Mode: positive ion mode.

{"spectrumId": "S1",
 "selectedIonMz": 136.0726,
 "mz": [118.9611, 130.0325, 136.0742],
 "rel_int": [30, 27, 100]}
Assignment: Tentative composition C6H11NNaO+. A better scan would help confirm this. RT = 451 s

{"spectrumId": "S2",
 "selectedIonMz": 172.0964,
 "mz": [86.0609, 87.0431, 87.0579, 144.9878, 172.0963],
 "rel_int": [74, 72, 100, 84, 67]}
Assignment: Ion formula C8H14NO3+; adduct and structure open. A better scan would help confirm this. RT = 451 s

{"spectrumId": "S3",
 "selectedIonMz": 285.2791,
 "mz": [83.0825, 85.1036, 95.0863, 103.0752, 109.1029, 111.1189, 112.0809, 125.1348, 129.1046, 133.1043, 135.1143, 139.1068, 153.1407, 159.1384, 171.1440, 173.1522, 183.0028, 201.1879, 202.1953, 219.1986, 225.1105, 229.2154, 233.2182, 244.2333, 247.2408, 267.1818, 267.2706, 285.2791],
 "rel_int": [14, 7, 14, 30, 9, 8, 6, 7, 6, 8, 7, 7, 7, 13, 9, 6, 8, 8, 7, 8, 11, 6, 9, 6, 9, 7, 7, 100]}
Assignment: Ion formula C18H37O2+; adduct and structure open. RT = 454 s

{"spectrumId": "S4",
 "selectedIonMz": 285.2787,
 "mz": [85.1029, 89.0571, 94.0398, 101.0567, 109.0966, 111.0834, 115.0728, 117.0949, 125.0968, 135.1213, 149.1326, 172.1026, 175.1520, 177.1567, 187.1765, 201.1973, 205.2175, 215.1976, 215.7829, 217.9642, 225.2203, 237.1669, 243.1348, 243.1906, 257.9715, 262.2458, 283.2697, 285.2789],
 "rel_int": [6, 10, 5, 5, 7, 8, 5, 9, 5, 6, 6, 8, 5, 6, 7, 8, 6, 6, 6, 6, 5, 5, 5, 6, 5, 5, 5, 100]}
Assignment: Tentative composition C18H37O2+. RT = 455 s

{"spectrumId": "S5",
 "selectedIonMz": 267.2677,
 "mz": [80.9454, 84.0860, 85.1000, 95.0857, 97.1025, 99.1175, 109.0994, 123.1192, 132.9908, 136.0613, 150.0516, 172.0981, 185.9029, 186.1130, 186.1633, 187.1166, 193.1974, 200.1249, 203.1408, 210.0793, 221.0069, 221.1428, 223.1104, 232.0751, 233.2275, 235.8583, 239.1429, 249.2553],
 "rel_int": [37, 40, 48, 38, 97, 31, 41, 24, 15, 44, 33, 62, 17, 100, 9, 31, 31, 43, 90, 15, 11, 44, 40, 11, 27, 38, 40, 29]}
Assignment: Tentative composition C18H35O+. Much of the strong signal is not assigned to this ion. RT = 455 s

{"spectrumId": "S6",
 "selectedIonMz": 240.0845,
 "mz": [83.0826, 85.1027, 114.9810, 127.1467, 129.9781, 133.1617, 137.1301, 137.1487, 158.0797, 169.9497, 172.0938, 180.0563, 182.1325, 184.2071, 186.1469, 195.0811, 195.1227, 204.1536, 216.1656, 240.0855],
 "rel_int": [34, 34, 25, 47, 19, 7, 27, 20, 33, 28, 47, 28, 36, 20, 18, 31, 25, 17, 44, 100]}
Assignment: Small ions: 85.1027 C6H13+. RT = 458 s

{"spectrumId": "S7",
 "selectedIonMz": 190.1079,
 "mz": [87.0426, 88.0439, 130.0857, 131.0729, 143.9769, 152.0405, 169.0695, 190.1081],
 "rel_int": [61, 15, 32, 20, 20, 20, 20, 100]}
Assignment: Ion formula C8H16NO4+; adduct and structure open. RT = 460 s

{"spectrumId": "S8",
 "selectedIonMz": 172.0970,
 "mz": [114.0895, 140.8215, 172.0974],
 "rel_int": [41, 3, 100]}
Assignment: Tentative composition C8H14NO3+. A better scan would help confirm this. RT = 461 s

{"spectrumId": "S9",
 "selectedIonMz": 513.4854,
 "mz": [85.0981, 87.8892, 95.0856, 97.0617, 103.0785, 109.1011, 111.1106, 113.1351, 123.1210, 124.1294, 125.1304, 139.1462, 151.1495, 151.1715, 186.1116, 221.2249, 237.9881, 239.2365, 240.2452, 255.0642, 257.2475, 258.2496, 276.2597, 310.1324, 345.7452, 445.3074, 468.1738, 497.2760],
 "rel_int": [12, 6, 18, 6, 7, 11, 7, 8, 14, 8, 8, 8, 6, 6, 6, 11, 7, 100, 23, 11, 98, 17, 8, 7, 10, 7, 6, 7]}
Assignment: Ion formula C32H65O4+; adduct and structure open. A better scan would help confirm this. (p = 0.97). RT = 464 s.
Annotated peaks: m/z 257.2475 C16H33O2+; m/z 239.2365 C16H31O+; m/z 221.2249 C16H29+; m/z 151.1495 C11H19+; m/z 109.1011 C8H13+; m/z 95.0856 C7H11+

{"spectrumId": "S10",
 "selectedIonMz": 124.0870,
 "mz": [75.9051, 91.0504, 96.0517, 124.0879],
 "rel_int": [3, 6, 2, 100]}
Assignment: Tentative composition C6H10N3+. A better scan would help confirm this. RT = 465 s

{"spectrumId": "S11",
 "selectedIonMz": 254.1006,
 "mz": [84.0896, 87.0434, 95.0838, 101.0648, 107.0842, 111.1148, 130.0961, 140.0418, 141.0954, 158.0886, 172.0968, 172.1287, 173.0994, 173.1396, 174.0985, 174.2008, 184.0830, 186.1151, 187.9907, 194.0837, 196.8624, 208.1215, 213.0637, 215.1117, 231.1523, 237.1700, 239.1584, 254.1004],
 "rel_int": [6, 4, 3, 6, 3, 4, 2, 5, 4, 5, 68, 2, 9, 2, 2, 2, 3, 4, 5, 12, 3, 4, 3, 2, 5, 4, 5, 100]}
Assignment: Tentative composition C10H17NNaO5+. (p = 0.57). RT = 466 s.
Annotated peaks: m/z 254.1004 C10H17NNaO5+ precursor; m/z 172.0968 C8H14NO3+ (C2H3NaO2 lost); m/z 87.0434 C4H7O2+
Chance of each structure for C10H17NO5 [M+Na]+: 2-[acetyl(2-acetyloxyethyl)amino]ethyl acetate, CC(=O)OCCN(CCOC(C)=O)C(C)=O 0.38; none of these 0.62

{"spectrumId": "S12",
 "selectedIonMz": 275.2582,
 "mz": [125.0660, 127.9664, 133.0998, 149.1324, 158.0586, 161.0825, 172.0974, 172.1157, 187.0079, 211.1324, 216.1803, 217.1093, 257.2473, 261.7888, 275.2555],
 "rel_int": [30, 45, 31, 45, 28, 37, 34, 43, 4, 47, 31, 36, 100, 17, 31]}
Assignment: Tentative composition C16H35O3+. A better scan would help confirm this. Much of the strong signal is not assigned to this ion. RT = 467 s

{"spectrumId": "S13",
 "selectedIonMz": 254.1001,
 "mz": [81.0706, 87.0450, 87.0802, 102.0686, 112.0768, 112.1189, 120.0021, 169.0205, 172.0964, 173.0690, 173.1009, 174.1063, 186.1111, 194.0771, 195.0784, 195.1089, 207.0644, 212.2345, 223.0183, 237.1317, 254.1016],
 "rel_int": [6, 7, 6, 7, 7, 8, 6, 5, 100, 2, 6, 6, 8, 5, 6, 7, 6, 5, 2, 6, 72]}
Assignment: Ion C10H17NNaO5+, likely [M+Na]+ of C10H17NO5; structure open. Class: Carboxylic acids and derivatives. (p = 0.86). RT = 468 s.
Annotated peaks: m/z 254.1016 C10H17NNaO5+ precursor; m/z 207.0644 C9H12NaO4+ (CH5NO lost); m/z 194.0771 C8H13NNaO3+ (C2H4O2 lost); m/z 172.0964 C8H14NO3+ (C2H3NaO2 lost); m/z 112.0768 C6H10NO+; m/z 87.0802 C5H11O+; m/z 87.0450 C4H7O2+; m/z 81.0706 C6H9+
Chance of each structure for C10H17NO5 [M+Na]+: 2-[acetyl(2-acetyloxyethyl)amino]ethyl acetate, CC(=O)OCCN(CCOC(C)=O)C(C)=O 0.42; (2-acetamido-3-acetyloxybutyl) acetate, CC(=O)NC(COC(C)=O)C(C)OC(C)=O 0.04; CC(=O)OCC(COC(C)=O)N(C)C(C)=O (in silico) 0.03; none of these 0.51

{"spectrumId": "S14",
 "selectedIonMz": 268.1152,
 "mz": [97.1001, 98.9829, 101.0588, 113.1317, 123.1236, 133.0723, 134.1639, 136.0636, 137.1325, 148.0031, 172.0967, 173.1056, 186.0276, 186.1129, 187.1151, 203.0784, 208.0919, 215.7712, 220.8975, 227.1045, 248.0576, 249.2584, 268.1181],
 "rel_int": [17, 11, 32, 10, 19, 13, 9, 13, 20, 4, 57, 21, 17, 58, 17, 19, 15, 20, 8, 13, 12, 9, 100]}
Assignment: Small ions: 113.1317 C8H17+, 97.1001 C7H13+. RT = 468 s

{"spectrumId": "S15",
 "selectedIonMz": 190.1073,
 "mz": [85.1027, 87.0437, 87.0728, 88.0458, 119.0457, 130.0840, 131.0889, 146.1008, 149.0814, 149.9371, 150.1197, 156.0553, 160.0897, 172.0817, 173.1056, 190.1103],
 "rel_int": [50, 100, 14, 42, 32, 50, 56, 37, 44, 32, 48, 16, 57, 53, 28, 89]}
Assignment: Small ions: 87.0437 C4H7O2+, 85.1027 C6H13+. RT = 471 s

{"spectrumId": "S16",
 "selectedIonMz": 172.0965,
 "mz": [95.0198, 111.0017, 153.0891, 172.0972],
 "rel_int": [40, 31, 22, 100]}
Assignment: Tentative composition C8H14NO3+. A better scan would help confirm this. RT = 471 s

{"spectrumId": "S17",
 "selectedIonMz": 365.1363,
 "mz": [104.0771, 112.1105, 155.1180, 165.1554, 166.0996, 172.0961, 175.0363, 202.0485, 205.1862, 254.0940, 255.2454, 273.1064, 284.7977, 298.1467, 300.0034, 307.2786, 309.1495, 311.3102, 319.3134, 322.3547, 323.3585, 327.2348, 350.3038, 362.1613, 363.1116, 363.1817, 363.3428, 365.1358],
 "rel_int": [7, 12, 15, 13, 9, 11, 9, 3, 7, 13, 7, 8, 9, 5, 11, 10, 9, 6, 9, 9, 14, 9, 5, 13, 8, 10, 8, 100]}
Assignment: Tentative composition C20H22NaO5+. Another ion of the same compound would help confirm this. RT = 472 s

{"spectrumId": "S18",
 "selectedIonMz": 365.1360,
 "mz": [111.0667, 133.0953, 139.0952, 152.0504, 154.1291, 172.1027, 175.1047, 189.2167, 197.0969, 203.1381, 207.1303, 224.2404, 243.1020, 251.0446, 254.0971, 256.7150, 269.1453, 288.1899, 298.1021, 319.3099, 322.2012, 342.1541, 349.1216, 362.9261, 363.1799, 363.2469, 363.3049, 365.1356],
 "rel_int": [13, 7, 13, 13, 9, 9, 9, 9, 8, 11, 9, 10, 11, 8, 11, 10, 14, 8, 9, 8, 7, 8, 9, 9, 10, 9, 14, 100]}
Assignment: Ion formula C20H22NaO5+; adduct and structure open. Another ion of the same compound would help confirm this. RT = 474 s

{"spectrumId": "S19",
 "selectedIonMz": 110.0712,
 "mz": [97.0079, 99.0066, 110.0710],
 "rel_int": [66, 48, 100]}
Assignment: Tentative composition C5H8N3+. A better scan would help confirm this. RT = 478 s

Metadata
Organism: Homo sapiens
Instrument: maXis (Bruker Daltonics maXis series)
Preparation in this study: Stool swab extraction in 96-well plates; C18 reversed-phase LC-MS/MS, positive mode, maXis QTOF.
Sample metadata: material: human stool
Project: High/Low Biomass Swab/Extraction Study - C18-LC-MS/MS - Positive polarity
Tags: HighBiomass, LowBiomass
Repository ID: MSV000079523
